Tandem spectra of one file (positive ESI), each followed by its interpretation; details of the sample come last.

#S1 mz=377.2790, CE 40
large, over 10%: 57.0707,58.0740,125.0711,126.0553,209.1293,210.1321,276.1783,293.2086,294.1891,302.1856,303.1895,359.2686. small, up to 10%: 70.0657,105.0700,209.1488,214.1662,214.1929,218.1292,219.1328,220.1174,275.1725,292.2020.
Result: Ion formula probably C22H37N2O3+. A better scan would help confirm this. The spectrum may be mixed. It comes off at 6.4 min.

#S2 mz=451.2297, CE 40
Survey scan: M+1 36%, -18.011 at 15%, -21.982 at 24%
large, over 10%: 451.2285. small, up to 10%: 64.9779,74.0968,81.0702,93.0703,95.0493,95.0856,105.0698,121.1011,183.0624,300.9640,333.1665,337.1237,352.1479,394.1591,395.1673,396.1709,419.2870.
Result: Losses from the precursor: C4H8 to 395.1673. By mass alone: 121.1011 C9H13+, 105.0698 C8H9+, 95.0856 C7H11+, 95.0493 C6H7O+, 93.0703 C7H9+, 81.0702 C6H9+, 74.0968 C4H12N+. No confident formula. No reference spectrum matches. It comes off at 6.4 min.

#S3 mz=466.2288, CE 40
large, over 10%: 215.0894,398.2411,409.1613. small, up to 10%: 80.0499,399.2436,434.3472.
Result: By mass alone: 80.0499 C5H6N+. Formula candidates: C24H37ClN3O2S+, score 0.13. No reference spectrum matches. It comes off at 6.4 min.

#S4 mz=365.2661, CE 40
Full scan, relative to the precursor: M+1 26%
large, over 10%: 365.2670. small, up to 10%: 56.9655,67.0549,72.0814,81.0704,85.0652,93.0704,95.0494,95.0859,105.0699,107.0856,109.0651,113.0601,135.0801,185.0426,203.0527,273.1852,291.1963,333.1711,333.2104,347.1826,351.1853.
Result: Composition C20H38NaO4+; not identified further. May be an in-source fragment. It comes off at 6.4 min.

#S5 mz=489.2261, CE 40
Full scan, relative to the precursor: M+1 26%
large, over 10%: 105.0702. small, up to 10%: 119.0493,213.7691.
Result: By mass alone: 105.0702 C8H9+. Formula candidates: C22H37N2O8S+, score 0.10. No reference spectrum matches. It comes off at 6.4 min.

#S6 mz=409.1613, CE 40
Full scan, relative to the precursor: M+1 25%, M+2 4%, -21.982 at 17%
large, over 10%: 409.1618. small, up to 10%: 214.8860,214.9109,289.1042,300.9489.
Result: Composition C22H26NaO6+; not identified further. This ion alone may not settle the call. It comes off at 6.4 min.

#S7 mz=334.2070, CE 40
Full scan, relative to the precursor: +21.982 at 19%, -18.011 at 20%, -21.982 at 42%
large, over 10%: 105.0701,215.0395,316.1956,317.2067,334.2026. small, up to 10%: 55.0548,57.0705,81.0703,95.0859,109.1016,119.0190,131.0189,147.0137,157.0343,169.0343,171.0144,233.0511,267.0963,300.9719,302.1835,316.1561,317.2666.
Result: By mass alone: 109.1016 C8H13+, 105.0701 C8H9+, 95.0859 C7H11+, 81.0703 C6H9+, 57.0705 C4H9+, 55.0548 C4H7+. No confident formula. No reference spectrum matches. It comes off at 6.4 min.

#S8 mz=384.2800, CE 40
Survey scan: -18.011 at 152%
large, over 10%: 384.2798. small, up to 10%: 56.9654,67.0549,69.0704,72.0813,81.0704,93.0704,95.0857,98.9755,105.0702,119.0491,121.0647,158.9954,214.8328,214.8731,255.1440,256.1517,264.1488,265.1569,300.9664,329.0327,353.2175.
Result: By mass alone: 105.0702 C8H9+, 95.0857 C7H11+, 93.0704 C7H9+, 81.0704 C6H9+, 72.0813 C4H10N+, 69.0704 C5H9+, 67.0549 C5H7+. No confident formula. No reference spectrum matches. It comes off at 6.4 min.

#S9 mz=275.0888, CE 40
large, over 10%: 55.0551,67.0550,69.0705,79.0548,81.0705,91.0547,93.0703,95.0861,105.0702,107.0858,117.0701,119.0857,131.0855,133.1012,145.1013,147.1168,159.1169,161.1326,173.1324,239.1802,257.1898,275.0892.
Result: Likely formula C13H16O5 ([M+Na]+, ion C13H16NaO5+). Estimated probability 0.75. The spectrum may be mixed. It comes off at 6.4 min.
Peaks: 55.0551: C4H7+; 67.0550: C5H7+; 69.0705: C5H9+; 79.0548: C6H7+; 81.0705: C6H9+; 91.0547: C7H7+; 93.0703: C7H9+; 95.0861: C7H11+; 105.0702: C8H9+; 107.0858: C8H11+; 117.0701: C9H9+; 119.0857: C9H11+; 131.0855: C10H11+; 133.1012: C10H13+; 145.1013: C11H13+; 147.1168: C11H15+; 275.0892: C13H16NaO5+ (precursor)

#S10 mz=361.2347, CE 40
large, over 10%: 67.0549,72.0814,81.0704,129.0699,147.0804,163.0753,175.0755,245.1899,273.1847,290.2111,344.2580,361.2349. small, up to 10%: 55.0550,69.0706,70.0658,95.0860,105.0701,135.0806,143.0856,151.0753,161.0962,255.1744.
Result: By mass alone: 143.0856 C11H11+, 135.0806 C9H11O+, 129.0699 C10H9+, 105.0701 C8H9+, 95.0860 C7H11+, 81.0704 C6H9+, 72.0814 C4H10N+, 70.0658 C4H8N+, 69.0706 C5H9+, 67.0549 C5H7+, 55.0550 C4H7+. No confident formula. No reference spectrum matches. The spectrum may be mixed. It comes off at 6.4 min.

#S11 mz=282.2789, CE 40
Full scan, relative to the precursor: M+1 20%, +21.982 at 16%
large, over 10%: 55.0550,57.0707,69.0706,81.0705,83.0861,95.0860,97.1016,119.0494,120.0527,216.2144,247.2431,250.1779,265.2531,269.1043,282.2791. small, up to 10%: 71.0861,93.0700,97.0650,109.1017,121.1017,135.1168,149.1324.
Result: Composition C18H36NO+; not identified further. Class: Fatty Acyls. Estimated probability 1.00. It comes off at 6.4 min.
Peaks: 55.0550: C4H7+; 57.0707: C4H9+; 69.0706: C5H9+; 71.0861: C5H11+; 81.0705: C6H9+; 83.0861: C6H11+; 93.0700: C7H9+; 95.0860: C7H11+; 97.0650: C6H9O+; 97.1016: C7H13+; 109.1017: C8H13+; 121.1017: C9H13+; 135.1168: C10H15+; 149.1324: C11H17+; 247.2431: C18H31+ loss of H2O + NH3; 265.2531: C18H33O+ loss of NH3; 282.2791: C18H36NO+ (precursor)

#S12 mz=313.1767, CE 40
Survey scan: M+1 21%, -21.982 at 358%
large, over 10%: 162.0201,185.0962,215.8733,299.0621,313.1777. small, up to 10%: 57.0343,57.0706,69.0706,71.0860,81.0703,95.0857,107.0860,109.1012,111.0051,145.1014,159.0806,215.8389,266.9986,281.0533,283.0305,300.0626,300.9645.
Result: By mass alone: 145.1014 C11H13+, 109.1012 C8H13+, 107.0860 C8H11+, 95.0857 C7H11+, 81.0703 C6H9+, 71.0860 C5H11+, 69.0706 C5H9+, 57.0706 C4H9+, 57.0343 C3H5O+. No confident formula. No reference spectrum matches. It comes off at 6.4 min.

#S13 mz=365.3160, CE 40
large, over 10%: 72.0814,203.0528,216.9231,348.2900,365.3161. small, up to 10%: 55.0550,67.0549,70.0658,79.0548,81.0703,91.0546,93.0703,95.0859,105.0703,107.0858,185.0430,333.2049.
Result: A weak lead: FA 18:3;O amide of putrescine, C22H40N2O2, [M+H]+. Estimated probability 0.80. The spectrum may be mixed. It comes off at 6.5 min.
Peaks: 55.0550: C4H7+; 67.0549: C5H7+; 70.0658: C4H8N+; 72.0814: C4H10N+; 79.0548: C6H7+; 81.0703: C6H9+; 91.0546: C7H7+; 93.0703: C7H9+; 95.0859: C7H11+; 105.0703: C8H9+; 107.0858: C8H11+; 348.2900: C22H38NO2+ loss of NH3; 365.3161: C22H41N2O2+ (precursor)

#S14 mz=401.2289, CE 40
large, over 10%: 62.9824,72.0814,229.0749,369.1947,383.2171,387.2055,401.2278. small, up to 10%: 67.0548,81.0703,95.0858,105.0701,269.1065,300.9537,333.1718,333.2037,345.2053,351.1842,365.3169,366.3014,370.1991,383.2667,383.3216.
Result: By mass alone: 105.0701 C8H9+, 95.0858 C7H11+, 81.0703 C6H9+, 72.0814 C4H10N+, 67.0548 C5H7+. No confident formula. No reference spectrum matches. The spectrum may be mixed. It comes off at 6.5 min.

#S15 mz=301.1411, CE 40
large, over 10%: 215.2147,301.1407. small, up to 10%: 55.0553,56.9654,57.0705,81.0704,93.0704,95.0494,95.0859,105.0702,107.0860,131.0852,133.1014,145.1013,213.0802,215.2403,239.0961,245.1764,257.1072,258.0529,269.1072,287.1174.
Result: Ion formula probably C16H22NaO4+. A better scan would help confirm this. The spectrum may be mixed. It comes off at 6.5 min.

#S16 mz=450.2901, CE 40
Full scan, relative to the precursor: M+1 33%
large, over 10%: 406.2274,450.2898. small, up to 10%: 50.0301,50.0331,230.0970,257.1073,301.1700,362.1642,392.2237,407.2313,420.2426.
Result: Ion formula probably C31H36N3+. Estimated probability 0.85. It comes off at 6.5 min.
Peaks: 230.0970: C17H12N+; 257.1073: C18H13N2+; 301.1700: C21H21N2+; 406.2274: C28H28N3+ loss of C3H8; 450.2898: C31H36N3+ (precursor)

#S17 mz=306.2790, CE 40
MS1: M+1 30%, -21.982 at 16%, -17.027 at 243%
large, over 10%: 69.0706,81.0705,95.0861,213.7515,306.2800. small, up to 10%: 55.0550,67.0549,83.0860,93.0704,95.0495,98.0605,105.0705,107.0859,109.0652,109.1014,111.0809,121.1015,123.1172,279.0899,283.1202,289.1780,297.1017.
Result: Ion formula probably C20H36NO+. Estimated probability 0.80. It comes off at 6.5 min.
Peaks: 55.0550: C4H7+; 67.0549: C5H7+; 69.0706: C5H9+; 81.0705: C6H9+; 83.0860: C6H11+; 93.0704: C7H9+; 95.0495: C6H7O+; 95.0861: C7H11+; 98.0605: C5H8NO+; 105.0705: C8H9+; 107.0859: C8H11+; 109.0652: C7H9O+; 109.1014: C8H13+; 111.0809: C7H11O+; 121.1015: C9H13+; 123.1172: C9H15+; 306.2800: C20H36NO+ (precursor)

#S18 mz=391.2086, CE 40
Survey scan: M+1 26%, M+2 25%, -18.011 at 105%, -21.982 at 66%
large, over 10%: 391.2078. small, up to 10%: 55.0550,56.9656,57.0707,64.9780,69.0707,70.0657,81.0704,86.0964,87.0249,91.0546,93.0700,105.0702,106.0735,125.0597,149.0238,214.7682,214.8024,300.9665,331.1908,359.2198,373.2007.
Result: By mass alone: 105.0702 C8H9+, 93.0700 C7H9+, 91.0546 C7H7+, 86.0964 C5H12N+, 81.0704 C6H9+, 70.0657 C4H8N+, 69.0707 C5H9+, 55.0550 C4H7+. Commonly read as 91.0546 (benzyl or tropylium), 86.0964 (leucine or isoleucine immonium), 70.0657 (proline immonium), though other structures fit. No confident formula. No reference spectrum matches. It comes off at 6.5 min.

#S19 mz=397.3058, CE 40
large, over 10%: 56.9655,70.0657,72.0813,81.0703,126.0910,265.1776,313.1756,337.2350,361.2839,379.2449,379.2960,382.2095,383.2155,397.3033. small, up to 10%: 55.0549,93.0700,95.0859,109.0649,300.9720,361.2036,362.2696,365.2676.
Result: Ion formula probably C22H41N2O4+. This ion alone may not settle the call. The spectrum may be mixed. It comes off at 6.5 min.

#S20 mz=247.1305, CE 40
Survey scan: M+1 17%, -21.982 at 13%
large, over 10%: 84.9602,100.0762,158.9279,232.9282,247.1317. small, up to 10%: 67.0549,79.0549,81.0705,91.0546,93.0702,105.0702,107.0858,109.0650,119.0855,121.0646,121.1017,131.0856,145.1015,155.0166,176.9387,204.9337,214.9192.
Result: By mass alone: 121.1017 C9H13+, 119.0855 C9H11+, 109.0650 C7H9O+, 107.0858 C8H11+, 105.0702 C8H9+, 100.0762 C5H10NO+, 93.0702 C7H9+, 91.0546 C7H7+, 81.0705 C6H9+, 79.0549 C6H7+, 67.0549 C5H7+. Commonly read as 91.0546 (benzyl or tropylium), though other structures fit. No confident formula. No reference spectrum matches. It comes off at 6.5 min.

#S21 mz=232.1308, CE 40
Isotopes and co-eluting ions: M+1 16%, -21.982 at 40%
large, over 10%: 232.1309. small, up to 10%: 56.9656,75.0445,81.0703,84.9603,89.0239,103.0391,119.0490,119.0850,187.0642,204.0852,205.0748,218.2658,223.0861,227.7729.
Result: By mass alone: 103.0391 C4H7O3+, 89.0239 C3H5O3+, 81.0703 C6H9+, 75.0445 C3H7O2+. No confident formula. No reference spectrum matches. It comes off at 6.5 min.

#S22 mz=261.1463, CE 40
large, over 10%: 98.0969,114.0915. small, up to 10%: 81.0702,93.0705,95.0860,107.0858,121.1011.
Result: By mass alone: 114.0915 C6H12NO+, 98.0969 C6H12N+, 95.0860 C7H11+, 93.0705 C7H9+. No confident formula. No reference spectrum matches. The spectrum may be mixed. It comes off at 6.5 min.

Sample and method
Organism or sample type: Triticum aestivum
Instrument: Thermo Q Exactive HF-X Orbitrap
Extract: 80% methanol
Material: grain
Strain: Zhoumai 22
Method: positive polarity, C18
Run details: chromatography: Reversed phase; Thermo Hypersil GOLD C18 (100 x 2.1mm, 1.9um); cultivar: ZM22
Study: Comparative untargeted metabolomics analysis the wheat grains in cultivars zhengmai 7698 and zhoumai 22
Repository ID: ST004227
